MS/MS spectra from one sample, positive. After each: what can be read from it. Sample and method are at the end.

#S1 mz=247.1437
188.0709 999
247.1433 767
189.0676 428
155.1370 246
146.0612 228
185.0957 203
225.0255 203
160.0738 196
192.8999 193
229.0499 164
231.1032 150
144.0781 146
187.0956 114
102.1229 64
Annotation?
The ion is C14H19N2O2+. A better scan would help confirm this. tR 2.1 min.

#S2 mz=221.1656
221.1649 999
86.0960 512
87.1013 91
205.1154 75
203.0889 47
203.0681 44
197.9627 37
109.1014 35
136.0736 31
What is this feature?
C13H21N2O+; most likely C13H20N2O as [M+H]+. No structure assigned. A better scan would help confirm this. tR 2.6 min.
Chance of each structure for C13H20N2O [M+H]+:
prilocaine, CCCNC(C)C(=O)Nc1ccccc1C 35%
CCN(C)C(C)C(=O)Nc1ccccc1C (in silico) 4%
something else 61%
Peak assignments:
221.1649 C13H21N2O+ precursor
109.1014 C8H13+
86.0960 C5H12N+

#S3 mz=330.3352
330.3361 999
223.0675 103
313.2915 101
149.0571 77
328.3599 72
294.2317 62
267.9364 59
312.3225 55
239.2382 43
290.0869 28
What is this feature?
Tentative composition C20H44NO2+. A better scan would help confirm this. tR 5.8 min.

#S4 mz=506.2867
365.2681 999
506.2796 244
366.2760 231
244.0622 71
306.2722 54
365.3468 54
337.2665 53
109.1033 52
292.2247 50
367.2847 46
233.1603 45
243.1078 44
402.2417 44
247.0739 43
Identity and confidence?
Tentative composition C24H45NO8P+. tR 5.8 min.
Peak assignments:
402.2417 C20H37NO5P+
367.2847 C22H39O4+
366.2760 C18H41NO4P+
365.2681 C22H37O4+

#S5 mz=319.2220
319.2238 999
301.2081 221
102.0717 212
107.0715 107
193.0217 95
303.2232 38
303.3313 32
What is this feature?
Tentative composition C18H32NaO3+. A better scan would help confirm this. tR 5.9 min.

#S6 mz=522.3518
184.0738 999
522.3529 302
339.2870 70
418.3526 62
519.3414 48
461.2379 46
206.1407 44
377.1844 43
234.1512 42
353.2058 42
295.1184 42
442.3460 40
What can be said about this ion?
Tentative composition C26H53NO7P+. Class: Glycerophospholipids. tR 6.0 min.
Peak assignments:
522.3529 C26H53NO7P+ precursor
442.3460 C25H49NO3P+ (CH4O4 lost)
353.2058 C16H34O6P+
339.2870 C21H39O3+
184.0738 C5H15NO4P+

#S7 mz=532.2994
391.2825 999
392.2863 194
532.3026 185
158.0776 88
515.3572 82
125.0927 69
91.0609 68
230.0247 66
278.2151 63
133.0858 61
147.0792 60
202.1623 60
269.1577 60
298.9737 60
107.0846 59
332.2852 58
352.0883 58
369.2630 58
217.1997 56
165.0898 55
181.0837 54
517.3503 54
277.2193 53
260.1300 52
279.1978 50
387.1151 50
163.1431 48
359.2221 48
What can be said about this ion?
Tentative composition C26H47NO8P+. A better scan would help confirm this. tR 6.0 min.
Peak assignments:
532.3026 C26H47NO8P+ precursor
391.2825 C24H39O4+
369.2630 C21H37O5+
165.0898 C10H13O2+
147.0792 C10H11O+
133.0858 C6H13O3+
107.0846 C8H11+

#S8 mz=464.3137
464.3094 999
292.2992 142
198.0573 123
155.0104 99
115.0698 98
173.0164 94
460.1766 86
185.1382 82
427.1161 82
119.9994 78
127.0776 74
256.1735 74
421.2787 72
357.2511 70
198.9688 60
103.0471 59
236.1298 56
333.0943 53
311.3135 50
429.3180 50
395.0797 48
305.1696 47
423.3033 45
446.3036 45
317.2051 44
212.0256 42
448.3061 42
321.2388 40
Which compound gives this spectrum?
Tentative composition C23H47NO6P+. tR 6.1 min.

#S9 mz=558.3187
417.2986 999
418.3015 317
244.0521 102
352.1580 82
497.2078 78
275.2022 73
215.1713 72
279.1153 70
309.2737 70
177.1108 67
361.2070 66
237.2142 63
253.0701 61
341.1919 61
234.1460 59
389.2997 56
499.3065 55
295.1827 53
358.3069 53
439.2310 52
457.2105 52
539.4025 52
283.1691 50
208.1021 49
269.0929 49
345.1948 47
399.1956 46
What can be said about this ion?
Tentative composition C28H49NO8P+. Class: Glycerophospholipids. tR 6.3 min.
Peak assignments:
417.2986 C26H41O4+
399.1956 C20H32O6P+
283.1691 C19H23O2+
275.2022 C18H27O2+
269.0929 C13H18O4P+

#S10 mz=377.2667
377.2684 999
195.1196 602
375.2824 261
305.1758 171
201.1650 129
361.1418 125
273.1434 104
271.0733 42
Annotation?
The ion is C21H38NaO4+. This ion alone may not settle the call. Much of the strong signal is not assigned to this ion. tR 6.9 min.

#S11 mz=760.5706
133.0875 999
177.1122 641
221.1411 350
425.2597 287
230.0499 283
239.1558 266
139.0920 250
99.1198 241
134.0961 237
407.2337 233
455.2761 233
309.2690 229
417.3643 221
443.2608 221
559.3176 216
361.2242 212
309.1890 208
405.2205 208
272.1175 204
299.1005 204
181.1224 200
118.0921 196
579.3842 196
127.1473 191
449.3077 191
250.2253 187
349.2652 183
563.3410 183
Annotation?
Low-mass fragments fit 134.0961 C9H12N+, 127.1473 C9H19+. tR 7.1 min.

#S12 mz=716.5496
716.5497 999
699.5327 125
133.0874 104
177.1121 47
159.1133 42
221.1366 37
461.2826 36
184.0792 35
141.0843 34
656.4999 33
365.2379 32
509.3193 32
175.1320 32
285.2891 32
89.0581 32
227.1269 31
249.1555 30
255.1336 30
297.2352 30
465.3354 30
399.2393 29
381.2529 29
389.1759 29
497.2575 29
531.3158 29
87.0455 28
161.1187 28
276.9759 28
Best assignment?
Tentative composition C36H78NO12+. A better scan would help confirm this. tR 7.1 min.

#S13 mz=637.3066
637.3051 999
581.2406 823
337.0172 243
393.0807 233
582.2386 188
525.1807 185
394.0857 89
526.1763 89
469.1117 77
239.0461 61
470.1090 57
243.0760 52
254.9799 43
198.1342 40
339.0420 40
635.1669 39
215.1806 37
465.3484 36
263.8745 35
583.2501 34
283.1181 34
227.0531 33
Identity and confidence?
Tentative composition C33H51O8P2+. tR 7.4 min.
Chance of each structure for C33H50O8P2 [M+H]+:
CC(C)(C)c1ccc(OP2(=O)OCC3(CO2)COP(=O)(Oc2ccc(C(C)(C)C)cc2C(C)(C)C)OC3)c(C(C)(C)C)c1 47%
something else 53%
Peak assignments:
637.3051 C33H51O8P2+ precursor
581.2406 C29H43O8P2+ (C4H8 lost)
525.1807 C25H35O8P2+
254.9799 C6H9O7P2+
243.0760 C11H16O4P+
239.0461 C11H12O4P+
215.1806 C16H23+

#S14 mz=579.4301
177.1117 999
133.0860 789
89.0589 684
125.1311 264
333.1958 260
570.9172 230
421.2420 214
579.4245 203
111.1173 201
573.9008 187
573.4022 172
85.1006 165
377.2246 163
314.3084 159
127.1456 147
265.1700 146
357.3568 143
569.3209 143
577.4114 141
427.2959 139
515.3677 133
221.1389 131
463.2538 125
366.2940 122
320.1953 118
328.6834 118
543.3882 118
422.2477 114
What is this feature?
Low-mass fragments fit 125.1311 C9H17+, 111.1173 C8H15+, 89.0589 C4H9O2+, 85.1006 C6H13+. tR 7.5 min.

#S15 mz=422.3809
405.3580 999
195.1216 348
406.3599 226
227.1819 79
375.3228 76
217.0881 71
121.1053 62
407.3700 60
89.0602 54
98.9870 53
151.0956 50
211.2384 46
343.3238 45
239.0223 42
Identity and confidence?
Tentative composition C23H52NO5+. A better scan would help confirm this. tR 7.6 min.
Chance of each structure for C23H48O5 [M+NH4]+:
2-[2-[2-(2-pentadecoxyethoxy)ethoxy]ethoxy]ethanol, CCCCCCCCCCCCCCCOCCOCCOCCOCCO 24%
something else 76%
Peak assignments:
405.3580 C23H49O5+ (NH3 lost)
195.1216 C8H19O5+
151.0956 C6H15O4+

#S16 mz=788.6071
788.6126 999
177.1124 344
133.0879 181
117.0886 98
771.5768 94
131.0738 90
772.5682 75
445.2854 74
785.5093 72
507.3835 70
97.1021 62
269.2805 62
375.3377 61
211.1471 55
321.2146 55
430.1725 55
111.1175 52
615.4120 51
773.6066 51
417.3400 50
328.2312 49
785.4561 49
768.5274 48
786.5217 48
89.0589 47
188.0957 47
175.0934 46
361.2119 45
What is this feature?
Tentative composition C40H86NO13+. tR 7.7 min.

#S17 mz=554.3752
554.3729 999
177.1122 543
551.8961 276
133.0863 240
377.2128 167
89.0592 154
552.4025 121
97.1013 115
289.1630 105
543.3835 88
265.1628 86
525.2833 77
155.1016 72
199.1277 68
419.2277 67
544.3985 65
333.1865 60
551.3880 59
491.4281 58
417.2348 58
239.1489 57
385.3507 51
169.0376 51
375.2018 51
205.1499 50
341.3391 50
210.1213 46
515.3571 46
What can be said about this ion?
Low-mass fragments fit 133.0863 C6H13O3+, 97.1013 C7H13+, 89.0592 C4H9O2+. tR 8.1 min.

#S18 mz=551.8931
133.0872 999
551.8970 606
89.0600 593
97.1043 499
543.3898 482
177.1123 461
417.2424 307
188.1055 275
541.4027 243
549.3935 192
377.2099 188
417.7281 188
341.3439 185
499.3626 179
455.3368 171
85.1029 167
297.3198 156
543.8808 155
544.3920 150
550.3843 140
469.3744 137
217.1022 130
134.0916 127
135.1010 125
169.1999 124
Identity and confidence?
Low-mass fragments fit 135.1010 C6H15O3+, 89.0600 C4H9O2+. tR 8.1 min.

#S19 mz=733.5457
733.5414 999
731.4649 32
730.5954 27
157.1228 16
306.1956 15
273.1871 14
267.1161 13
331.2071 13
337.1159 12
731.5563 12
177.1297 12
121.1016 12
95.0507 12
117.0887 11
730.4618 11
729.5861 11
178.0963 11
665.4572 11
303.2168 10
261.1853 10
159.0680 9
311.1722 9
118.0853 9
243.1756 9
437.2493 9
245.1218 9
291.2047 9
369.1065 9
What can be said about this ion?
Tentative composition C38H78NaO11+. This ion alone may not settle the call. tR 8.3 min.

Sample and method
Sample origin: Homo sapiens
MS platform: maXis
Preparation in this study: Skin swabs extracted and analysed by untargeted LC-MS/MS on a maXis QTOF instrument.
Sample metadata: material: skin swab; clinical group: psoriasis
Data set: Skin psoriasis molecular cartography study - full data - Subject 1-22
Tags: Skin, Psoriasis
MassIVE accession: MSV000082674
